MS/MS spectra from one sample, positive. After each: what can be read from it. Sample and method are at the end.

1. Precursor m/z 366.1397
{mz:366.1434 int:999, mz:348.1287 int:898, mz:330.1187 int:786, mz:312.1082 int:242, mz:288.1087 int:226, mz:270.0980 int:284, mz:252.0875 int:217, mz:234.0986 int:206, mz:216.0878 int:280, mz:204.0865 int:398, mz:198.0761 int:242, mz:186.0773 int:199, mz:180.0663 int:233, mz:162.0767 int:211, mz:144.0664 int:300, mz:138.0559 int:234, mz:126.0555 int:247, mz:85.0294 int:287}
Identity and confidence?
Precursor loses C5H8O4 to 234.0986, C6H12O6 to 186.0773. Low-mass fragments fit 144.0664 C6H10NO3+, 138.0559 C7H8NO2+, 126.0555 C6H8NO2+, 85.0294 C4H5O2+. No confident formula. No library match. Retention 2.2 min.

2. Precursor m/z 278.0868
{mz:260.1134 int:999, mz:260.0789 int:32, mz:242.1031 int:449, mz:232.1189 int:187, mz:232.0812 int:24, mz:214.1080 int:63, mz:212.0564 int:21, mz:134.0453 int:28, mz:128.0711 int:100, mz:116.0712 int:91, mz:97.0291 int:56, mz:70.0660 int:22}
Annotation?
Tentative composition C10H16NO8+. Some main peaks are unassigned, so the spectrum may be mixed. Retention 2.2 min.

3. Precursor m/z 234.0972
{mz:234.0988 int:477 <precursor>, mz:216.1587 int:120, mz:216.1239 int:999, mz:216.0879 int:460 <C9H14NO5+>, mz:198.0766 int:213 <C9H12NO4+>, mz:188.0925 int:304 <C8H14NO4+>, mz:186.0766 int:91 <C8H12NO4+>, mz:170.0817 int:118 <C8H12NO3+>, mz:144.0661 int:576 <C6H10NO3+>, mz:127.0396 int:147 <C6H7O3+>, mz:126.0556 int:303 <C6H8NO2+>, mz:102.0557 int:139 <C4H8NO2+>, mz:97.0291 int:451 <C5H5O2+>, mz:90.0557 int:465 <C3H8NO2+>, mz:86.0608 int:81 <C4H8NO+>, mz:85.0291 int:111 <C4H5O2+>, mz:84.0815 int:99 <C5H10N+>, mz:72.0816 int:274 <C4H10N+>}
What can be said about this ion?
Composition C9H16NO6+; not identified further. Estimated probability 1.00. Retention 2.2 min.

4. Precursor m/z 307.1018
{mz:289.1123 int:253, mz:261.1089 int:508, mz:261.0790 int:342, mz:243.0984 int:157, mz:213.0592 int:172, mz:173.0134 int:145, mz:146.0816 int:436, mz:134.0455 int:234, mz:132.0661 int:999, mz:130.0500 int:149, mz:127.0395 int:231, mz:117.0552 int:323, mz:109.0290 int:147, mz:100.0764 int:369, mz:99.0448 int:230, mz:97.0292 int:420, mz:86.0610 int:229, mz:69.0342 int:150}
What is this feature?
Precursor loses C6H12O6 to 127.0395. Low-mass fragments fit 146.0816 C6H12NO3+, 132.0661 C5H10NO3+, 130.0500 C5H8NO3+, 127.0395 C6H7O3+, 117.0552 C5H9O3+, 109.0290 C6H5O2+, 100.0764 C5H10NO+, 99.0448 C5H7O2+, 97.0292 C5H5O2+, 86.0610 C4H8NO+, 69.0342 C4H5O+. No confident formula. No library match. Retention 2.2 min.

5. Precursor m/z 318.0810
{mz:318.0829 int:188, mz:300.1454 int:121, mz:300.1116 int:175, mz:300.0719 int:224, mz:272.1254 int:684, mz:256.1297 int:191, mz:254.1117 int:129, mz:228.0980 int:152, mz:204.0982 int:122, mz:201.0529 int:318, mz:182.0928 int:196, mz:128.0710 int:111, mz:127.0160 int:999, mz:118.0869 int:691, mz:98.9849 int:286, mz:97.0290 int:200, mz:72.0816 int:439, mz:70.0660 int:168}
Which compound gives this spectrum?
Precursor loses H2O to 300.0719. Low-mass fragments fit 128.0710 C6H10NO2+, 118.0869 C5H12NO2+, 97.0290 C5H5O2+, 72.0816 C4H10N+, 70.0660 C4H8N+. Commonly read as 70.0660 (proline immonium), though other structures fit. No confident formula. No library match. Retention 2.2 min.

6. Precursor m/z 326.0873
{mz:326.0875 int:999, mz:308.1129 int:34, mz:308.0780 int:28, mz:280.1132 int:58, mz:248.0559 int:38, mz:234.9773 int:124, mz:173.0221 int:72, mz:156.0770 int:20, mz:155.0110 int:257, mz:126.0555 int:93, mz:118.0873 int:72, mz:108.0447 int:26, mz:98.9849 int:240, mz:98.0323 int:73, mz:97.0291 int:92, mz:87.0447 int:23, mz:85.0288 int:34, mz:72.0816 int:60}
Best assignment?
Precursor loses H2O to 308.0780. Low-mass fragments fit 156.0770 C6H10N3O2+, 126.0555 C6H8NO2+, 118.0873 C5H12NO2+, 108.0447 C6H6NO+, 97.0291 C5H5O2+, 87.0447 C4H7O2+, 85.0288 C4H5O2+, 72.0816 C4H10N+. No confident formula. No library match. Retention 2.2 min.

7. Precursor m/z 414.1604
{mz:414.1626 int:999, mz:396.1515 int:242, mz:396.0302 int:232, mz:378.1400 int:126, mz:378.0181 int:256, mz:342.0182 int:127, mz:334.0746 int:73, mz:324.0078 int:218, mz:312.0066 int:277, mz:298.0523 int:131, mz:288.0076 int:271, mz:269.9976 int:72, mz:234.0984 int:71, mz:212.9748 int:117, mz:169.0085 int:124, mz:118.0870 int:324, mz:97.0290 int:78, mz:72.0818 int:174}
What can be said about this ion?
Precursor loses H2O to 396.1515, 2 H2O to 378.1400, C6H12O6 to 234.0984. Low-mass fragments fit 118.0870 C5H12NO2+, 97.0290 C5H5O2+. No confident formula. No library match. Retention 2.2 min.

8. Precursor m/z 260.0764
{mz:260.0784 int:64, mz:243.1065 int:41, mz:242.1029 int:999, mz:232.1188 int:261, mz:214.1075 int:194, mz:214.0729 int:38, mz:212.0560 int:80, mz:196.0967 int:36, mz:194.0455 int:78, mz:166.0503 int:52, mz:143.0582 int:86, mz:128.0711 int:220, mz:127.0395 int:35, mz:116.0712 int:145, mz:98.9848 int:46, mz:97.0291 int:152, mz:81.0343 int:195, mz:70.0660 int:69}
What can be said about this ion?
Tentative composition C10H14NO7+. Another ion of the same compound would help confirm this. Retention 2.2 min.

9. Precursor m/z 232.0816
{mz:232.0824 int:438 <precursor>, mz:214.1421 int:103, mz:214.1081 int:999, mz:214.0716 int:889 <C9H12NO5+>, mz:196.0975 int:107, mz:186.1121 int:120, mz:186.0767 int:952 <C8H12NO4+>, mz:172.0613 int:92 <C7H10NO4+>, mz:168.1023 int:75, mz:168.0661 int:262 <C8H10NO3+>, mz:166.0505 int:131 <C8H8NO3+>, mz:144.0659 int:86 <C6H10NO3+>, mz:115.0873 int:82, mz:97.0291 int:108 <C5H5O2+>, mz:88.0764 int:142 <C4H10NO+>, mz:86.0608 int:83 <C4H8NO+>, mz:72.0816 int:550 <C4H10N+>, mz:70.0660 int:104 <C4H8N+>}
What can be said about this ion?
Composition C9H14NO6+; not identified further. Likely class: Carboxylic acids and derivatives. Estimated probability 1.00. Retention 2.2 min.

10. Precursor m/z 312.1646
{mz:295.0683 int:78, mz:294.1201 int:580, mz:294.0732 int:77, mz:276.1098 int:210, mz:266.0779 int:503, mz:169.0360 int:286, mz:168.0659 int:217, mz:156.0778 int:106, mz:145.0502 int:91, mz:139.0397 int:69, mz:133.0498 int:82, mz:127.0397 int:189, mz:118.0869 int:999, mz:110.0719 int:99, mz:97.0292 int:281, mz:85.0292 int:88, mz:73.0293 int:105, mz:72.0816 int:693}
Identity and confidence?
Low-mass fragments fit 156.0778 C6H10N3O2+, 139.0397 C7H7O3+, 127.0397 C6H7O3+, 118.0869 C5H12NO2+, 110.0719 C5H8N3+, 97.0292 C5H5O2+, 85.0292 C4H5O2+, 73.0293 C3H5O2+, 72.0816 C4H10N+. No confident formula. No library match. Retention 2.2 min.

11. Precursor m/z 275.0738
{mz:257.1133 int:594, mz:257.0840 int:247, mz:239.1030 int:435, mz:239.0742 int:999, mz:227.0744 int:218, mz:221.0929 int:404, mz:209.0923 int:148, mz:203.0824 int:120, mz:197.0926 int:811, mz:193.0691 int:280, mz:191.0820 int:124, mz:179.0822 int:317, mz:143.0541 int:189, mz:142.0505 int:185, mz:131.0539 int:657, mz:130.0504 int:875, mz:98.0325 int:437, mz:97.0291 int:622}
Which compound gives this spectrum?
Low-mass fragments fit 142.0505 C6H8NO3+, 130.0504 C5H8NO3+, 97.0291 C5H5O2+. No confident formula. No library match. Retention 2.2 min.

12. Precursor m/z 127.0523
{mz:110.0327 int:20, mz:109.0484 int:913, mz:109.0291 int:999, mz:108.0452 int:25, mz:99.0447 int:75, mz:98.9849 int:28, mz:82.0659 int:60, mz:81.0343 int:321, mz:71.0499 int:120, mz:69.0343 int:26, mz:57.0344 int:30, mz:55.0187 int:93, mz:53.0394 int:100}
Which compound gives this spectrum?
Low-mass fragments fit 99.0447 C5H7O2+, 81.0343 C5H5O+, 71.0499 C4H7O+, 55.0187 C3H3O+, 53.0394 C4H5+. No confident formula. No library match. Retention 2.2 min.

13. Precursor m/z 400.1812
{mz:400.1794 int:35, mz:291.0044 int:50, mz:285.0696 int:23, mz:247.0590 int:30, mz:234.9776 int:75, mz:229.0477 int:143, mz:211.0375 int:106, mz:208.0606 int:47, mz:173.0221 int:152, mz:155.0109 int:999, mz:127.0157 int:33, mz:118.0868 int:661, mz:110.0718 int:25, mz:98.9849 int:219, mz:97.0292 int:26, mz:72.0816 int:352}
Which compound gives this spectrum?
Low-mass fragments fit 118.0868 C5H12NO2+, 72.0816 C4H10N+. No confident formula. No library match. Retention 2.2 min.

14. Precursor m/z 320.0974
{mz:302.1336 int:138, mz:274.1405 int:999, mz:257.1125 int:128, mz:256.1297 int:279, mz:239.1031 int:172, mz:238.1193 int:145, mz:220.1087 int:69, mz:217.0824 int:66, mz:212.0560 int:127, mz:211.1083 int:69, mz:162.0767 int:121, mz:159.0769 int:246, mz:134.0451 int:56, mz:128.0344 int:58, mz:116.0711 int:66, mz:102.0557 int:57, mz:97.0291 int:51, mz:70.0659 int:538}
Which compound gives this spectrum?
Composition C12H18NO9+; not identified further. This scan alone may not settle the call. Some main peaks are unassigned, so the spectrum may be mixed. Retention 2.2 min.

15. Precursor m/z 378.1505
{mz:360.1277 int:114, mz:332.1462 int:999 <C13H22N3O7+>, mz:314.1353 int:249 <C13H20N3O6+>, mz:257.1136 int:126 <C11H17N2O5+>, mz:252.0873 int:209 <C12H14NO5+>, mz:245.0779 int:150 <C9H13N2O6+>, mz:239.1032 int:105 <C11H15N2O4+>, mz:217.0827 int:473 <C8H13N2O5+>, mz:216.0865 int:145, mz:199.0715 int:129 <C8H11N2O4+>, mz:182.0455 int:104 <C8H8NO4+>, mz:171.0771 int:112 <C7H11N2O3+>, mz:130.0502 int:165 <C5H8NO3+>, mz:128.0716 int:164 <C6H10NO2+>, mz:118.0871 int:109 <C5H12NO2+>, mz:102.0558 int:318 <C4H8NO2+>, mz:88.0402 int:204 <C3H6NO2+>, mz:70.0659 int:416 <C4H8N+>}
Annotation?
Ion C14H24N3O9+, likely [M+H]+ of C14H23N3O9; structure open. Estimated probability 0.82. Retention 2.2 min.

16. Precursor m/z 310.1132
{mz:292.1406 int:999, mz:274.1282 int:738, mz:246.0972 int:188, mz:232.0826 int:129 <C9H14NO6+>, mz:226.1081 int:278, mz:214.0716 int:198 <C9H12NO5+>, mz:196.0605 int:169 <C9H10NO4+>, mz:186.0767 int:248 <C8H12NO4+>, mz:162.0768 int:268 <C6H12NO4+>, mz:156.0655 int:168 <C7H10NO3+>, mz:148.0974 int:391 <C6H14NO3+>, mz:130.0868 int:418 <C6H12NO2+>, mz:130.0501 int:188 <C5H8NO3+>, mz:118.0870 int:292 <C5H12NO2+>, mz:106.0506 int:392 <C3H8NO3+>, mz:97.0294 int:322 <C5H5O2+>, mz:81.0343 int:519 <C5H5O+>, mz:72.0816 int:197 <C4H10N+>}
What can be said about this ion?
Ion C11H20NO9+, likely [M+H]+ of C11H19NO9; structure open. Estimated probability 0.74. Retention 2.2 min.

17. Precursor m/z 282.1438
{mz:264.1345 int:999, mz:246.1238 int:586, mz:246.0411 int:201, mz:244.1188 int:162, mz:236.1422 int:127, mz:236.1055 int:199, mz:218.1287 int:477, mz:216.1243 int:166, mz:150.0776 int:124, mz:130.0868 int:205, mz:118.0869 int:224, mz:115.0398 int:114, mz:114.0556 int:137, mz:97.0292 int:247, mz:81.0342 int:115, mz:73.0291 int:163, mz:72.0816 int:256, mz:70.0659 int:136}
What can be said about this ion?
Precursor loses H2O to 264.1345, 2 H2O to 246.1238, CH2O2 + H2O to 218.1287. Low-mass fragments fit 130.0868 C6H12NO2+, 118.0869 C5H12NO2+, 115.0398 C5H7O3+, 114.0556 C5H8NO2+, 97.0292 C5H5O2+, 81.0342 C5H5O+, 73.0291 C3H5O2+, 72.0816 C4H10N+, 70.0659 C4H8N+. No confident formula. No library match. Retention 2.2 min.

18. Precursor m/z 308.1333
{mz:308.1376 int:332 <precursor>, mz:290.1241 int:999 <C12H20NO7+>, mz:272.1138 int:472 <C12H18NO6+>, mz:234.9776 int:556, mz:203.0221 int:174, mz:158.0814 int:139 <C7H12NO3+>, mz:155.0111 int:442, mz:149.0124 int:130, mz:146.0817 int:123 <C6H12NO3+>, mz:131.0020 int:116, mz:130.0504 int:129 <C5H8NO3+>, mz:128.0708 int:144 <C6H10NO2+>, mz:99.0444 int:122 <C5H7O2+>, mz:97.0290 int:275 <C5H5O2+>, mz:85.0288 int:117 <C4H5O2+>, mz:84.0454 int:223 <C4H6NO+>, mz:81.0340 int:161 <C5H5O+>, mz:69.0341 int:127 <C4H5O+>}
Which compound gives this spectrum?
Ion C12H22NO8+, likely [M+H]+ of C12H21NO8; structure open. Estimated probability 0.72. Retention 2.2 min.

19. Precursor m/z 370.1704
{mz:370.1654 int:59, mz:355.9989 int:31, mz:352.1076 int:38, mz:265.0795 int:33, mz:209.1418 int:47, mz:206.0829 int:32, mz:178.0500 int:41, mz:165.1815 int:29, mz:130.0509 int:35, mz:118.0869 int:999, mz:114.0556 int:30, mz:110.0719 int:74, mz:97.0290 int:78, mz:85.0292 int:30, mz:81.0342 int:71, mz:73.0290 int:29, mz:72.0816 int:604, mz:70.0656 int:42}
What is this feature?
Formula candidates: C14H28NO10+ (score 0.81, explains 78%). Under C14H28NO10+: fragment formulas: 178.0500 C9H8NO3+, 97.0290 C5H5O2+, 81.0342 C5H5O+. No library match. Retention 2.2 min.

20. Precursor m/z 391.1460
{mz:373.1689 int:227, mz:373.1212 int:120, mz:347.1568 int:999 <C13H23N4O7+>, mz:329.1459 int:185 <C13H21N4O6+>, mz:319.1627 int:287 <C12H23N4O6+>, mz:244.0931 int:179 <C9H14N3O5+>, mz:242.1033 int:115 <C11H16NO5+>, mz:204.0989 int:296 <C7H14N3O4+>, mz:187.0719 int:113 <C7H11N2O4+>, mz:186.0891 int:106, mz:144.0655 int:114 <C6H10NO3+>, mz:133.0611 int:253 <C4H9N2O3+>, mz:131.0816 int:114 <C5H11N2O2+>, mz:130.0505 int:120 <C5H8NO3+>, mz:128.0709 int:126 <C6H10NO2+>, mz:102.0558 int:156 <C4H8NO2+>, mz:97.0291 int:166 <C5H5O2+>, mz:70.0658 int:106 <C4H8N+>}
Annotation?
Ion C14H23N4O9+, likely [M+H]+ of C14H22N4O9; structure open. This scan alone may not settle the call. Estimated probability 0.79. Retention 2.2 min.

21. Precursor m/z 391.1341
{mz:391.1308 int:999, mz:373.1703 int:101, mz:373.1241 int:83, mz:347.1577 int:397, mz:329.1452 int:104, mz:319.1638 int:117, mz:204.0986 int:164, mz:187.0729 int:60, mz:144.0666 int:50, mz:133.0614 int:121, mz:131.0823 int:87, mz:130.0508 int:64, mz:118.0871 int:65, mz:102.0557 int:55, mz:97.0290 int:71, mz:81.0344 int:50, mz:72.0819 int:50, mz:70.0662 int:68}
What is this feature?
Low-mass fragments fit 144.0666 C6H10NO3+, 131.0823 C5H11N2O2+, 130.0508 C5H8NO3+, 118.0871 C5H12NO2+, 102.0557 C4H8NO2+, 97.0290 C5H5O2+, 81.0344 C5H5O+. No confident formula. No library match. Retention 2.2 min.

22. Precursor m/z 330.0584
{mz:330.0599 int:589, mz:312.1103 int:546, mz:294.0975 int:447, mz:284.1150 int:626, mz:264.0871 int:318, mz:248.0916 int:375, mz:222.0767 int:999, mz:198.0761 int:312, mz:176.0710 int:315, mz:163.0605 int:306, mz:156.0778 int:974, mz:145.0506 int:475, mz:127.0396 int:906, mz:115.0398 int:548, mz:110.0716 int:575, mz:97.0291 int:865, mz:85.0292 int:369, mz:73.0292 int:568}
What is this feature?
Low-mass fragments fit 156.0778 C6H10N3O2+, 127.0396 C6H7O3+, 115.0398 C5H7O3+, 110.0716 C5H8N3+, 97.0291 C5H5O2+, 85.0292 C4H5O2+, 73.0292 C3H5O2+. Commonly read as 110.0716 (histidine immonium), though other structures fit. No confident formula. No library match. Retention 2.2 min.

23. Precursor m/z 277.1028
{mz:260.1132 int:999, mz:260.0776 int:154 <C10H14NO7+>, mz:242.1032 int:441, mz:235.1699 int:70, mz:232.1190 int:179, mz:231.0990 int:132 <C9H15N2O5+>, mz:214.0717 int:153 <C9H12NO5+>, mz:200.0557 int:105 <C8H10NO5+>, mz:148.0609 int:948 <C5H10NO4+>, mz:144.1022 int:82 <C7H14NO2+>, mz:130.0504 int:720 <C5H8NO3+>, mz:128.0713 int:97 <C6H10NO2+>, mz:126.0556 int:99 <C6H8NO2+>, mz:116.0713 int:87 <C5H10NO2+>, mz:112.0763 int:76 <C6H10NO+>, mz:102.0557 int:423 <C4H8NO2+>, mz:97.0291 int:204 <C5H5O2+>, mz:84.0452 int:437 <C4H6NO+>}
Annotation?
Composition C10H17N2O7+; not identified further. Estimated probability 1.00. Retention 2.2 min.

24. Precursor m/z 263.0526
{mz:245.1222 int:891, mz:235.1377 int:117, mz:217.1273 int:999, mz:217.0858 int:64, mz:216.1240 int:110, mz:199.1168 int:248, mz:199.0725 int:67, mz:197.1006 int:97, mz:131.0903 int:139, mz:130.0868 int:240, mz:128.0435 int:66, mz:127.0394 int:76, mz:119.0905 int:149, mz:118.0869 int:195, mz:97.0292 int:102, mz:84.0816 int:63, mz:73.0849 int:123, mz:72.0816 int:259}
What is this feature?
Low-mass fragments fit 130.0868 C6H12NO2+, 127.0394 C6H7O3+, 97.0292 C5H5O2+. No confident formula. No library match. Retention 2.2 min.

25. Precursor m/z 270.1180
{mz:252.0872 int:999, mz:234.0767 int:113, mz:222.0772 int:108, mz:216.0668 int:355, mz:206.0820 int:111, mz:204.0662 int:140, mz:145.0502 int:281 <C6H9O4+>, mz:136.0400 int:235 <C7H6NO2+>, mz:127.0395 int:272 <C6H7O3+>, mz:126.0552 int:164 <C6H8NO2+>, mz:124.0398 int:102 <C6H6NO2+>, mz:109.0291 int:144 <C6H5O2+>, mz:108.0450 int:141 <C6H6NO+>, mz:99.0447 int:102 <C5H7O2+>, mz:97.0291 int:407 <C5H5O2+>, mz:85.0292 int:334 <C4H5O2+>, mz:81.0345 int:149 <C5H5O+>, mz:73.0294 int:123 <C3H5O2+>}
Identity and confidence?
Composition C9H20NO8+; not identified further. Another ion of the same compound would help confirm this. Estimated probability 0.97. Retention 2.2 min.

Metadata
Source given for the study: cereal vinegar sediment (food)
Mass spectrometer: Q Exactive HF-X
Material: cereal vinegar sediment
Method: positive mode, HSS T3, Q Exactive HF-X
Extract: 80% methanol
Data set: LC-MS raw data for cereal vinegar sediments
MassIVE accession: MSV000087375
